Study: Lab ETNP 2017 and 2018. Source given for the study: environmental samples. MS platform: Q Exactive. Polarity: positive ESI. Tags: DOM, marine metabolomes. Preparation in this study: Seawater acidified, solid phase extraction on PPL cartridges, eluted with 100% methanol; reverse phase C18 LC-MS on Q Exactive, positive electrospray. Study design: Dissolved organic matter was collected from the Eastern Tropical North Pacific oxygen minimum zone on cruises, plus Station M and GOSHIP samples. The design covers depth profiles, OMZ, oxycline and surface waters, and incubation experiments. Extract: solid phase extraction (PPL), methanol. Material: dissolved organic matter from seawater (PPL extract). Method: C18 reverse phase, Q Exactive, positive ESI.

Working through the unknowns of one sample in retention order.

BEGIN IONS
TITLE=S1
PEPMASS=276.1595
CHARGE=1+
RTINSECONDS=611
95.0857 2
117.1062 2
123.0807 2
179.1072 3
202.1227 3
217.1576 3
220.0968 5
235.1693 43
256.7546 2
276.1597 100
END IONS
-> The ion is C16H22NO3+. Another ion of the same compound would help confirm this.

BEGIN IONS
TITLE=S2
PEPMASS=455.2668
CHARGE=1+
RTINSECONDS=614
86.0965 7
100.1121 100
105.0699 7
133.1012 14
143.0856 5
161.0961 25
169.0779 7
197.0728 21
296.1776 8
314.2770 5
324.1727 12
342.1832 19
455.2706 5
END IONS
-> By mass alone: 143.0856 C11H11+, 133.1012 C10H13+, 105.0699 C8H9+, 100.1121 C6H14N+, 86.0965 C5H12N+. Formula: undetermined. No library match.

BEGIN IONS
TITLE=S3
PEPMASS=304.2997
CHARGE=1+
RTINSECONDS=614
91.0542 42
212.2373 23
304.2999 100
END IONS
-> Benzododecinium, CCCCCCCCCCCC[N+](C)(C)Cc1ccccc1 or a close isomer (C21H38N, [M]+). Class: Benzene and substituted derivatives. Confidence 0.97.
Chance of each structure for C21H38N [M]+: Benzododecinium, CCCCCCCCCCCC[N+](C)(C)Cc1ccccc1: 97%; something else: 3%
Peak assignments: 304.2999 C21H38N+ precursor; 212.2373 C14H30N+ loss of C7H8; 91.0542 C7H7+
